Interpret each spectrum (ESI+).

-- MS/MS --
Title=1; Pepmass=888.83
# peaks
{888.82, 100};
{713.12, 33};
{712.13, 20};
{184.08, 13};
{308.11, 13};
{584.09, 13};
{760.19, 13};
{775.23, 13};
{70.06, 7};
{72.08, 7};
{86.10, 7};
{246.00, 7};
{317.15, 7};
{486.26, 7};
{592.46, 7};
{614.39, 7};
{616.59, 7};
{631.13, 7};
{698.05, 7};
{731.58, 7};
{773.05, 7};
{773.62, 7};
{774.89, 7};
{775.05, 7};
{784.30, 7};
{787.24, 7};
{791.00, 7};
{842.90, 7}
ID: Likely multiply charged ion. Another ion of the same compound would help confirm this. The spectrum may be mixed. Retention time: 8.0 min.

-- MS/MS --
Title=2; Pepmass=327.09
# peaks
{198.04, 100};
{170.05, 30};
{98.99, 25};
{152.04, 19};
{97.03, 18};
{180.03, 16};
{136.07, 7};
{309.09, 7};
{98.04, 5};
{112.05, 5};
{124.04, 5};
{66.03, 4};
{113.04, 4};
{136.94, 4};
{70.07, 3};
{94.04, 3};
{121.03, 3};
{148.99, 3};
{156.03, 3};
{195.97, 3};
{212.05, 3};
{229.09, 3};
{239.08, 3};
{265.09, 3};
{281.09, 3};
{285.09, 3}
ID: Best ion formula, uncertain: C10H16N4NaO7+. Another ion of the same compound would help confirm this. Retention time: 7.0 min.

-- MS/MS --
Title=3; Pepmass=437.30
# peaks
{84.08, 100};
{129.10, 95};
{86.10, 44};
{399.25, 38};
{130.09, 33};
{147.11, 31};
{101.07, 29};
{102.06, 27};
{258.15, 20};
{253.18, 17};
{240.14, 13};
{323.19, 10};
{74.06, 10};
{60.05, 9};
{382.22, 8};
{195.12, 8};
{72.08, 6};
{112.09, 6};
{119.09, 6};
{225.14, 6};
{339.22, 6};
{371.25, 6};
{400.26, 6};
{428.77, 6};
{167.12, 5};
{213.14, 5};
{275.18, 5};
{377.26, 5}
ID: Best ion formula, uncertain: C24H41N2O5+. Retention time: 8.0 min.

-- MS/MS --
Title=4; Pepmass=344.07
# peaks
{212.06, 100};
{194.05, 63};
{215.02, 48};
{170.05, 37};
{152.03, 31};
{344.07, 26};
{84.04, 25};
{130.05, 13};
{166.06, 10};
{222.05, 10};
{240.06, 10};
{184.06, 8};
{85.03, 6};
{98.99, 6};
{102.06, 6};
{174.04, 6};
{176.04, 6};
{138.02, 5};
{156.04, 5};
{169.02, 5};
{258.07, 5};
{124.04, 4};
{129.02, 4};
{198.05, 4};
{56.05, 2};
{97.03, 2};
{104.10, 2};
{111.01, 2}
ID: Likely calcium adduct ion: CaC12H20N2O5S+. Retention time: 7.6 min.

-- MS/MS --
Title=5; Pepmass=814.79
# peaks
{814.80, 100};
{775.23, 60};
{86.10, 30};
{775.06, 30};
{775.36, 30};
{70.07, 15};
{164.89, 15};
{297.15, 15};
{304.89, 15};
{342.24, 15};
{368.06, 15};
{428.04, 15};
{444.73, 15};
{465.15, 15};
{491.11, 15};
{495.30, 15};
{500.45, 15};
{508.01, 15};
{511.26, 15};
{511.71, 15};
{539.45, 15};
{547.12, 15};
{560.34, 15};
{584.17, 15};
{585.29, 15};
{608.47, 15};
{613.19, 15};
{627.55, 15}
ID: Likely multiply charged ion. Another ion of the same compound would help confirm this. The spectrum may be mixed. Retention time: 8.0 min.

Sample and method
Acquired on: ABI Sciex 6600 TripleTOF
Study design: Untargeted metabolomics of MCF-7 breast cancer cells comparing control cells with YEATS4 knockdown cells. The study tests how this histone crotonylation reader affects fatty acid metabolism. Pooled QC samples were also run.
Run type: pooled QC
Run details: treatment: quality control; chromatography: Reversed phase; ACQUITY UPLC BEH Amide (100 x 2.1mm,1.7um); material: Breast cancer cells; sample source: MCF-7 cell
Project: Untargeted metabolomic profile in control and YEATS4 knockdown MCF-7 cells
